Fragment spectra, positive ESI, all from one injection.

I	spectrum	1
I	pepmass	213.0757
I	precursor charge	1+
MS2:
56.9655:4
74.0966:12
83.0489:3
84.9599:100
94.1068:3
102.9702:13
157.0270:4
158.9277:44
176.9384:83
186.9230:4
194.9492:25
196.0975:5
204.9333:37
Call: Best ion formula, uncertain: C10H13O5+. This scan alone may not settle the call. Much of the strong signal is not assigned to this ion. Retention 1.1 min.

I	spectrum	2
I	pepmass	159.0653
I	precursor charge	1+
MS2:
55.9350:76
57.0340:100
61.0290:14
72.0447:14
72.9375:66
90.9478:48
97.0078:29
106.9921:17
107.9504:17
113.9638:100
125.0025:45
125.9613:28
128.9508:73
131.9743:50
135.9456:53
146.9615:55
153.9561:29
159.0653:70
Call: Best ion formula, uncertain: C7H11O4+. This scan alone may not settle the call. Much of the strong signal is not assigned to this ion. Retention 1.1 min.

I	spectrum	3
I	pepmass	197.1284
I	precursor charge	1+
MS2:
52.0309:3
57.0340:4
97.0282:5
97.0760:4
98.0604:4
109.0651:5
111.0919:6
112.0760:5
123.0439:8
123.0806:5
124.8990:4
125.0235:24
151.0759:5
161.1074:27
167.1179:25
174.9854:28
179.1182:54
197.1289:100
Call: Ion C10H17N2O2+, likely [M+H]+ of C10H16N2O2; structure open. (p = 0.77). Retention 1.1 min.
Annotated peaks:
  57.0340: C3H5O+ loss of C7H12N2O
  97.0282: C5H5O2+ loss of C5H12N2
  97.0760: C5H9N2+ loss of C5H8O2
  98.0604: C5H8NO+ loss of C5H9NO
  109.0651: C7H9O+ loss of C3H8N2O
  111.0919: C6H11N2+ loss of C4H6O2
  112.0760: C6H10NO+ loss of C4H7NO
  123.0439: C7H7O2+ loss of C3H10N2
  123.0806: C8H11O+ loss of C2H6N2O
  151.0759: C9H11O2+ loss of CH6N2
  161.1074: C10H13N2+ loss of 2 H2O
  167.1179: C9H15N2O+ loss of CH2O
  179.1182: C10H15N2O+ loss of H2O
  197.1289: C10H17N2O2+ (precursor)
Candidates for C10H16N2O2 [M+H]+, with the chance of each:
  2-[6-ethyl-5-(2-hydroxyethyl)pyrazin-2-yl]ethanol, CCc1nc(CCO)cnc1CCO, p=13%
  something else, p=87%

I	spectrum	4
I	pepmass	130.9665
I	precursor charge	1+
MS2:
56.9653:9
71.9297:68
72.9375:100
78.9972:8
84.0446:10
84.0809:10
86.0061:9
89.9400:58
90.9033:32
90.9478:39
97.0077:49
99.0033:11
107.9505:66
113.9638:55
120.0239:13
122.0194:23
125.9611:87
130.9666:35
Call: Likely iron adduct ion: FeC2H5NO2+. (p = 0.97). Retention 1.1 min.

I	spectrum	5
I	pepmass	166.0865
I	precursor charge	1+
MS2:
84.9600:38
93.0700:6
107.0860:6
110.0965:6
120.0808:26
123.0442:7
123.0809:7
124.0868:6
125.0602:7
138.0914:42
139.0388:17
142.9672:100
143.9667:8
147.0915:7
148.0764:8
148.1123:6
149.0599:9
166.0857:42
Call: The ion is C9H12NO2+. Retention 1.1 min.

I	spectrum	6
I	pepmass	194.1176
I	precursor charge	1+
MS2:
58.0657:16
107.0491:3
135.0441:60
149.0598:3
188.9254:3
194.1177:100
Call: Tentatively (4-carboxyphenyl)methyl-trimethylazanium, C[N+](C)(C)Cc1ccc(C(=O)O)cc1 (C11H16NO2, [M]+). (p = 0.57). Retention 1.1 min.
Annotated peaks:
  58.0657: C3H8N+ loss of C8H8O2
  107.0491: C7H7O+ loss of C4H9NO
  135.0441: C8H7O2+ loss of C3H9N
  149.0598: C9H9O2+ loss of C2H7N
  194.1177: C11H16NO2+ (precursor)
Candidates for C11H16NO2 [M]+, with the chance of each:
  (4-carboxyphenyl)methyl-trimethylazanium, C[N+](C)(C)Cc1ccc(C(=O)O)cc1, p=57%
  (3-carboxyphenyl)methyl-trimethylazanium, C[N+](C)(C)Cc1cccc(C(=O)O)c1, p=6%
  something else, p=37%

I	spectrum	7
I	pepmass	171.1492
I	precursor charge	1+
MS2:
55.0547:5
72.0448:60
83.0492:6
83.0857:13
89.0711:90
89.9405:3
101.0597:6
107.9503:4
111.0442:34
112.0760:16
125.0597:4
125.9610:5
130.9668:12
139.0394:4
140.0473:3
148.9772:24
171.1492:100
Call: Tentatively 3-Cyclohexyl-1,1-dimethylurea, CN(C)C(=O)NC1CCCCC1 (C9H18N2O, [M+H]+). (p = 0.60). Retention 1.1 min.
Annotated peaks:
  55.0547: C4H7+ loss of C5H12N2O
  72.0448: C3H6NO+ loss of C6H13N
  83.0492: C5H7O+ loss of C4H12N2
  83.0857: C6H11+ loss of C3H8N2O
  89.0711: C3H9N2O+ loss of C6H10
  112.0760: C6H10NO+ loss of C3H9N
  171.1492: C9H19N2O+ (precursor)
Candidates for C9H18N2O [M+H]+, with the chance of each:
  3-Cyclohexyl-1,1-dimethylurea, CN(C)C(=O)NC1CCCCC1, p=60%
  N,N,4,4,6-pentamethyl-5,6-dihydro-1,3-oxazin-2-amine, CC1CC(C)(C)N=C(N(C)C)O1, p=3%
  something else, p=37%

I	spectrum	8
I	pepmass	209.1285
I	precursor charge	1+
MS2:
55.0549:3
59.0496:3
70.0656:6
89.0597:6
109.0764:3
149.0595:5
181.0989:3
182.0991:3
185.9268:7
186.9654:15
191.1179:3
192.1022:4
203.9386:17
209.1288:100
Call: Best ion formula, uncertain: C11H17N2O2+. Retention 1.1 min.

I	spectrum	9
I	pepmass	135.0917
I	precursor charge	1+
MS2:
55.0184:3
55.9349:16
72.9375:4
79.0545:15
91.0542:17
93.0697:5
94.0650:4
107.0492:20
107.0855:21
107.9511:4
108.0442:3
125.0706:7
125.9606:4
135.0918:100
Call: The ion is C8H11N2+. Retention 1.1 min.

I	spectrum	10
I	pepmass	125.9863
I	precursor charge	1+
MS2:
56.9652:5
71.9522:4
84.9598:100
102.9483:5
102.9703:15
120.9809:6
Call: Likely calcium adduct ion: CaC3H4NO2+. (p = 0.65). Retention 1.2 min.

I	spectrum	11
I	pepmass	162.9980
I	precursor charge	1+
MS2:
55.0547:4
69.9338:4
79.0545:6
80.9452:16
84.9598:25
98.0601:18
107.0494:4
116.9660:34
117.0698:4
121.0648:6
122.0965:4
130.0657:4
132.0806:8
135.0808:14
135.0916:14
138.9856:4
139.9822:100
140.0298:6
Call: Likely inorganic or metal-containing ion. (p = 0.80). Retention 1.2 min.

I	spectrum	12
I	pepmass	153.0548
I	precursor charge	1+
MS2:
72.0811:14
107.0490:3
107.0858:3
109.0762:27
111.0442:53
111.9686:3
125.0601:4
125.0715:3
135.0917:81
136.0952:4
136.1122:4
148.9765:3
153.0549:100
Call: The ion is C8H9O3+. Retention 1.2 min.

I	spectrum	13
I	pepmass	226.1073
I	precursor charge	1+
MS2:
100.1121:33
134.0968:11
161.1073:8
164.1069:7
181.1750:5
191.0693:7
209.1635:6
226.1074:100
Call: Ion C11H16NO4+, likely [M+H]+ of C11H15NO4; structure open. Retention 1.2 min.

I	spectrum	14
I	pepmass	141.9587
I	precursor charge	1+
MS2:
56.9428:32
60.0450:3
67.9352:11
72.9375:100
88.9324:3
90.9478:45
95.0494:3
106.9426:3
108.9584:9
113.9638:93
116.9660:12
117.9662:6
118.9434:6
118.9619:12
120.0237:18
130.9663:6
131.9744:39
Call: Likely inorganic or metal-containing ion. (p = 0.80). Retention 1.2 min.

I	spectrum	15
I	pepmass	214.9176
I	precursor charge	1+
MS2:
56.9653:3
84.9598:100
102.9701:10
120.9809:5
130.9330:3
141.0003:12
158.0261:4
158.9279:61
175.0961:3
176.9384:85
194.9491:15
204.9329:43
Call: Likely inorganic or metal-containing ion. (p = 0.80). Retention 1.3 min.

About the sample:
Species: Homo sapiens
MS platform: Q Exactive
Study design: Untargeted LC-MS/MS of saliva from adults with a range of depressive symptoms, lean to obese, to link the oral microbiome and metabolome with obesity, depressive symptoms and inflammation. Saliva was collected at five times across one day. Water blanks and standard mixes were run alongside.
Time: 10:00 h
Extract: 80% methanol
Material: saliva
Project: SEED - Saliva Dataset
